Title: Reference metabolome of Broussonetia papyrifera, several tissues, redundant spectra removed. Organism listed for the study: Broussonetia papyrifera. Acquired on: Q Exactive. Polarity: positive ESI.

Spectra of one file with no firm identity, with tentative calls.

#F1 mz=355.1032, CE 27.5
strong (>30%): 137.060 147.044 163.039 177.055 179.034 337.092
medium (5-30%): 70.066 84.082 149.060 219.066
No annotation.

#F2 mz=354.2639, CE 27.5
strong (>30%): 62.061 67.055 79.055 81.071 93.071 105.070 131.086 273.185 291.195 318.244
Ion formula C20H36NO4+; adduct and structure open.
Annotated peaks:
  62.061: C2H8NO+
  67.055: C5H7+
  79.055: C6H7+
  81.071: C6H9+
  93.071: C7H9+
  105.070: C8H9+
  131.086: C10H11+
  273.185: C18H25O2+ loss of C2H11NO2
  318.244: C20H32NO2+ loss of 2 H2O

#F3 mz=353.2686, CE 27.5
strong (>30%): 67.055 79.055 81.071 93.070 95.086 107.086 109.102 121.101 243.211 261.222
A weak lead: MG 18:3, C21H36O4, [M+H]+.
Annotated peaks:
  67.055: C5H7+
  79.055: C6H7+
  81.071: C6H9+
  93.070: C7H9+
  95.086: C7H11+
  107.086: C8H11+
  109.102: C8H13+
  121.101: C9H13+
  243.211: C18H27+
  261.222: C18H29O+ loss of C3H8O3

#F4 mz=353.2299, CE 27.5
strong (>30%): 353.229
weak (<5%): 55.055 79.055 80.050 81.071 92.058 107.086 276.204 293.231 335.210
Small ions: 107.086 C8H11+, 80.050 C5H6N+, 79.055 C6H7+.

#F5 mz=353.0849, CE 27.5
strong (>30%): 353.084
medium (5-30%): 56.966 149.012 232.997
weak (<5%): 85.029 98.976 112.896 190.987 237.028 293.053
Small ions: 85.029 C4H5O2+.

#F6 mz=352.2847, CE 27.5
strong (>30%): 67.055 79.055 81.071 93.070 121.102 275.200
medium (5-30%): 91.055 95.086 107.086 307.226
Ion formula C21H38NO3+; adduct and structure open.
Annotated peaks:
  67.055: C5H7+
  79.055: C6H7+
  81.071: C6H9+
  91.055: C7H7+
  93.070: C7H9+
  95.086: C7H11+
  107.086: C8H11+
  121.102: C9H13+

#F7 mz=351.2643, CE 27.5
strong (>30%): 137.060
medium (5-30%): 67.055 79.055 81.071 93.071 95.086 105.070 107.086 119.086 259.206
Ion formula probably C20H35N2O3+.
Structure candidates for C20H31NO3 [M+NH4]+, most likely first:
  13% N-[(4-hydroxy-3-methoxyphenyl)methyl]dodec-9-enamide, CCC=CCCCCCCCC(=O)NCc1ccc(O)c(OC)c1
  10% N-[(4-ethoxy-3-methoxyphenyl)methyl]-8-methylnon-6-enamide, CCOc1ccc(CNC(=O)CCCCC=CC(C)C)cc1OC
  77% not listed
Annotated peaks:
  67.055: C5H7+
  79.055: C6H7+
  81.071: C6H9+
  93.071: C7H9+
  95.086: C7H11+
  105.070: C8H9+
  107.086: C8H11+
  119.086: C9H11+
  137.060: C8H9O2+
  259.206: C18H27O+ loss of C2H8N2O2

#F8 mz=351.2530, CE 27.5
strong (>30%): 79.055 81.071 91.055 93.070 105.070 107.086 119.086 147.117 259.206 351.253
C21H35O4+; most likely C21H34O4 as [M+H]+. No structure assigned.
Annotated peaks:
  79.055: C6H7+
  81.071: C6H9+
  91.055: C7H7+
  93.070: C7H9+
  105.070: C8H9+
  107.086: C8H11+
  119.086: C9H11+
  147.117: C11H15+
  259.206: C18H27O+ loss of C3H8O3
  351.253: precursor

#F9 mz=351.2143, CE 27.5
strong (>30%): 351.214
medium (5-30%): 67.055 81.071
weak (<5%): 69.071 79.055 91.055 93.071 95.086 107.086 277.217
Ion formula probably C18H32NaO5+. This spectrum alone may not be enough to confirm it.
Annotated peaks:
  67.055: C5H7+
  69.071: C5H9+
  79.055: C6H7+
  81.071: C6H9+
  91.055: C7H7+
  93.071: C7H9+
  95.086: C7H11+
  107.086: C8H11+
  277.217: C18H29O2+ loss of H3NaO3
  351.214: precursor

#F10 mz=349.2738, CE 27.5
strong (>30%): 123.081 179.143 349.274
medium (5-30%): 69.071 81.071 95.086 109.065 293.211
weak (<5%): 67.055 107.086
Tentatively 12,15-Epoxy-13,14-dimethyleicosa-10,12,14-trienoic acid, CCCCCc1oc(C=CCCCCCCCCC(=O)O)c(C)c1C or a related isomer (C22H36O3, [M+H]+). Class: Fatty Acyls.
Structure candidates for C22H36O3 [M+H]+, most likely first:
  54% 12,15-Epoxy-13,14-dimethyleicosa-10,12,14-trienoic acid, CCCCCc1oc(C=CCCCCCCCCC(=O)O)c(C)c1C
  46% not listed
Annotated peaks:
  67.055: C5H7+
  69.071: C5H9+
  81.071: C6H9+
  95.086: C7H11+
  107.086: C8H11+
  109.065: C7H9O+
  123.081: C8H11O+
  179.143: C12H19O+
  293.211: C18H29O3+ loss of C4H8
  349.274: precursor

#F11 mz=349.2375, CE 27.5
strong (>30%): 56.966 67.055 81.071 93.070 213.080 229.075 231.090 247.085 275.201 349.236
Small ions: 93.070 C7H9+, 81.071 C6H9+.

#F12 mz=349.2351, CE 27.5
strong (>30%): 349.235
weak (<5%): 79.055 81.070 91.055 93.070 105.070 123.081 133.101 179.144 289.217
Ion formula probably C19H34NaO4+.
Annotated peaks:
  79.055: C6H7+
  81.070: C6H9+
  91.055: C7H7+
  93.070: C7H9+
  105.070: C8H9+
  123.081: C8H11O+
  133.101: C10H13+
  179.144: C12H19O+
  289.217: C19H29O2+ loss of H5NaO2
  349.235: precursor

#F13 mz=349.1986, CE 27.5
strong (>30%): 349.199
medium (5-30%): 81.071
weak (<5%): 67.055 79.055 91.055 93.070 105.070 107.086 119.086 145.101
C18H30NaO5+; most likely C18H30O5 as [M+Na]+. No structure assigned.
Annotated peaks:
  67.055: C5H7+
  79.055: C6H7+
  81.071: C6H9+
  91.055: C7H7+
  93.070: C7H9+
  105.070: C8H9+
  107.086: C8H11+
  119.086: C9H11+
  145.101: C11H13+
  349.199: precursor

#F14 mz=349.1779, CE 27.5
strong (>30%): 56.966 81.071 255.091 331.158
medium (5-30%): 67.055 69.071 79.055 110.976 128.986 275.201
Reads as calcium adduct ion (CaC14H31NO6+).

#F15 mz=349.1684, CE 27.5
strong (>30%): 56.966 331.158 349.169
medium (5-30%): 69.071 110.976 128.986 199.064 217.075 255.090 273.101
Reads as calcium adduct ion (CaC18H29O4+).

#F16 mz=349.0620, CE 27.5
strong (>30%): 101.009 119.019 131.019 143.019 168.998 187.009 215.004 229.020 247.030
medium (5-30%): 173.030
Neutral losses: C6H10O5 to 187.009, C6H8O6 to 173.030, C6H12O6 to 168.998.

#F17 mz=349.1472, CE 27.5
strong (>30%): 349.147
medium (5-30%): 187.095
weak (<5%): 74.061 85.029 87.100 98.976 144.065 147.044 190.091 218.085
Neutral losses: C6H10O5 to 187.095. Small ions: 85.029 C4H5O2+, 74.061 C3H8NO+.

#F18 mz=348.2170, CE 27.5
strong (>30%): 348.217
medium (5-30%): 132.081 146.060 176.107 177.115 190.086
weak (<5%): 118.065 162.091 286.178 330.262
C20H30NO4+; most likely C20H29NO4 as [M+H]+. No structure assigned.
Structure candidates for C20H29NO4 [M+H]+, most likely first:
  19% O=C(O)CCCCCCCCC(=O)c1ccc(N2CCOCC2)cc1 (in silico)
  3% 2-ethyl-8-(4-morpholin-4-ylphenyl)-8-oxooctanoic acid, CCC(CCCCCC(=O)c1ccc(N2CCOCC2)cc1)C(=O)O
  78% not listed
Annotated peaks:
  118.065: C8H8N+
  132.081: C9H10N+
  146.060: C9H8NO+
  162.091: C10H12NO+
  176.107: C11H14NO+
  190.086: C11H12NO2+
  348.217: precursor

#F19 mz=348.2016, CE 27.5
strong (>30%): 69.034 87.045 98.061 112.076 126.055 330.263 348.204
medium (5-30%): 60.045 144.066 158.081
Ion formula probably C16H30NO7+.
Annotated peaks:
  60.045: C2H6NO+
  69.034: C4H5O+
  87.045: C4H7O2+
  98.061: C5H8NO+
  112.076: C6H10NO+
  126.055: C6H8NO2+
  144.066: C6H10NO3+
  158.081: C7H12NO3+
  348.204: precursor

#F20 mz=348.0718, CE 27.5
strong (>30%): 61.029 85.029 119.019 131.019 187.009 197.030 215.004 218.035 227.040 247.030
Small ions: 85.029 C4H5O2+.

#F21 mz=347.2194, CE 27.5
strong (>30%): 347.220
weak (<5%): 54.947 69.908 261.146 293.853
Ion formula probably C19H32NaO4+.

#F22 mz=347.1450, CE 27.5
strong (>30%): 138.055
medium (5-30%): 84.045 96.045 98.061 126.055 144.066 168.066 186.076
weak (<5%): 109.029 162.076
[M+H-H2O]+ of C14H24N2O9; best candidate, uncertain: (NAM)-A, CC(=O)NC1C(O)OC(CO)C(O)C1OC(C)C(=O)NC(C)C(=O)O. Class: Organooxygen compounds.
Structure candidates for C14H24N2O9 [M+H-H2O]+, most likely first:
  51% (NAM)-A, CC(=O)NC1C(O)OC(CO)C(O)C1OC(C)C(=O)NC(C)C(=O)O
  49% not listed
Annotated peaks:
  84.045: C4H6NO+
  96.045: C5H6NO+
  98.061: C5H8NO+
  109.029: C6H5O2+
  126.055: C6H8NO2+
  138.055: C7H8NO2+
  144.066: C6H10NO3+
  162.076: C6H12NO4+
  168.066: C8H10NO3+
  186.076: C8H12NO4+

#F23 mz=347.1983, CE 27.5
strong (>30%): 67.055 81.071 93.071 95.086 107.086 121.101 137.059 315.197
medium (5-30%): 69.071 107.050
Small ions: 121.101 C9H13+, 107.086 C8H11+, 107.050 C7H7O+, 95.086 C7H11+, 93.071 C7H9+, 81.071 C6H9+.

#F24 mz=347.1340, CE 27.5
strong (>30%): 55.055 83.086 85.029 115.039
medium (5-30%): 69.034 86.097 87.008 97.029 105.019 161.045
Small ions: 115.039 C5H7O3+, 105.019 C3H5O4+, 97.029 C5H5O2+, 87.008 C3H3O3+, 86.097 C5H12N+, 85.029 C4H5O2+, 83.086 C6H11+. Possible markers: 86.097 (leucine or isoleucine immonium).

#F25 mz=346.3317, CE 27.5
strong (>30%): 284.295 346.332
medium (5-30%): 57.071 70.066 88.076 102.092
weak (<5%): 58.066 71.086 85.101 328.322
Tentatively 2-[2-(2-hydroxyethoxy)ethyl-tetradecylamino]ethanol, CCCCCCCCCCCCCCN(CCO)CCOCCO or a related isomer (C20H43NO3, [M+H]+).
Structure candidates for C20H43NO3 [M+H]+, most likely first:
  54% 2-[2-(2-hydroxyethoxy)ethyl-tetradecylamino]ethanol, CCCCCCCCCCCCCCN(CCO)CCOCCO
  46% not listed
Annotated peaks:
  57.071: C4H9+
  70.066: C4H8N+
  71.086: C5H11+
  88.076: C4H10NO+
  102.092: C5H12NO+
  284.295: C18H38NO+ loss of C2H6O2
  328.322: C20H42NO2+ loss of H2O
  346.332: precursor

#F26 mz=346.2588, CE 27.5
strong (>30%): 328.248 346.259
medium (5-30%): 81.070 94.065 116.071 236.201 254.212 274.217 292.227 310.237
C18H36NO5+; most likely C18H35NO5 as [M+H]+. No structure assigned.

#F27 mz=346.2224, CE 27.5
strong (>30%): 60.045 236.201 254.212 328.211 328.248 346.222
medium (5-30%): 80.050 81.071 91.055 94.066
Ion formula probably C17H32NO6+.
Annotated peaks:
  60.045: C2H6NO+
  80.050: C5H6N+
  81.071: C6H9+
  91.055: C7H7+
  94.066: C6H8N+
  236.201: C15H26NO+
  254.212: C15H28NO2+ loss of C2H4O4
  346.222: precursor

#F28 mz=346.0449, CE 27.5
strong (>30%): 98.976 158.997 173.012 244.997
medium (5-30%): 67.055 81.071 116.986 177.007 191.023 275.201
Reads as calcium adduct ion (CaC11H16NO9+).

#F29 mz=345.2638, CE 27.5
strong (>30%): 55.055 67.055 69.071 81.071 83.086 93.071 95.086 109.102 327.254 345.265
A weak lead: MG 16:1;O, C19H36O5, [M+H]+.
Annotated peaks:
  55.055: C4H7+
  67.055: C5H7+
  69.071: C5H9+
  81.071: C6H9+
  83.086: C6H11+
  93.071: C7H9+
  95.086: C7H11+
  109.102: C8H13+
  327.254: C19H35O4+ loss of H2O
  345.265: precursor

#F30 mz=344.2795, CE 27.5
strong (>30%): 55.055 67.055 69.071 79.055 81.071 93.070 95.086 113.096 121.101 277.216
C19H38NO4+; most likely C19H34O4 as [M+NH4]+. No structure assigned.
Annotated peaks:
  55.055: C4H7+
  67.055: C5H7+
  69.071: C5H9+
  79.055: C6H7+
  81.071: C6H9+
  93.070: C7H9+
  95.086: C7H11+
  113.096: C7H13O+
  121.101: C9H13+
  277.216: C18H29O2+ loss of CH9NO2

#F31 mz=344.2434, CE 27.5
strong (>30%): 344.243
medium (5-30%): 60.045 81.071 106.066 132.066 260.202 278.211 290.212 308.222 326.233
C18H34NO5+; most likely C18H33NO5 as [M+H]+. No structure assigned.
Structure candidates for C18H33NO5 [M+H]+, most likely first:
  17% O=C(CCCCO)CCCCC=CCCC1NC(CO)C(O)C1O
  5% O=C(CCCO)CCCCCC=CCCC1NC(CO)C(O)C1O
  78% not listed
Annotated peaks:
  60.045: C2H6NO+
  81.071: C6H9+
  106.066: C7H8N+
  132.066: C5H10NO3+
  260.202: C17H26NO+ loss of CH8O4
  278.211: C17H28NO2+ loss of CH6O3
  290.212: C18H28NO2+ loss of 3 H2O
  308.222: C18H30NO3+ loss of 2 H2O
  344.243: precursor

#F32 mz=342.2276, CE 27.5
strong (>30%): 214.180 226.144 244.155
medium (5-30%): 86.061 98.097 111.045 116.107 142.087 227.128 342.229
Ion formula probably C18H32NO5+.
Annotated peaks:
  86.061: C4H8NO+
  98.097: C6H12N+
  111.045: C6H7O2+
  116.107: C6H14NO+
  142.087: C7H12NO2+
  214.180: C12H24NO2+
  226.144: C12H20NO3+
  227.128: C12H19O4+
  244.155: C12H22NO4+ loss of C6H10O
  342.229: precursor

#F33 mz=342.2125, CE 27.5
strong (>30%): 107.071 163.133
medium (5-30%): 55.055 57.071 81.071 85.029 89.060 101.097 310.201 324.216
[M+NH4]+ of C14H28O8; probably CCCCOCCOCCOC1OC(CO)C(O)C(O)C1O or a near isomer.
Structure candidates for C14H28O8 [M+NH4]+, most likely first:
  71% CCCCOCCOCCOC1OC(CO)C(O)C(O)C1O
  29% not listed
Annotated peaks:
  55.055: C4H7+
  57.071: C4H9+
  81.071: C6H9+
  85.029: C4H5O2+
  89.060: C4H9O2+
  101.097: C6H13O+
  107.071: C4H11O3+
  163.133: C8H19O3+

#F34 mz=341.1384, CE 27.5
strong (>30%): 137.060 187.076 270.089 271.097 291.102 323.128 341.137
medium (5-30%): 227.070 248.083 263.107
[M+H-H2O]+ of C20H22O6; best candidate, uncertain: pinoresinol, COc1cc(C2OCC3C(c4ccc(O)c(OC)c4)OCC23)ccc1O.
Structure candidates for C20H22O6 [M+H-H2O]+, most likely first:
  69% pinoresinol, COc1cc(C2OCC3C(c4ccc(O)c(OC)c4)OCC23)ccc1O
  8% COc1cc(C2c3cc(O)c(OC)cc3CC3C(O)OCC23)ccc1O
  7% COc1cc(C2c3cc(O)c(OC)cc3C(O)C3COCC23)ccc1O
  16% not listed
Annotated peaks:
  137.060: C8H9O2+
  187.076: C12H11O2+
  227.070: C14H11O3+
  248.083: C17H12O2+•
  263.107: C18H15O2+ loss of C2H6O3
  270.089: C16H14O4+•
  271.097: C16H15O4+ loss of C4H6O
  291.102: C19H15O3+ loss of CH6O2
  341.137: precursor
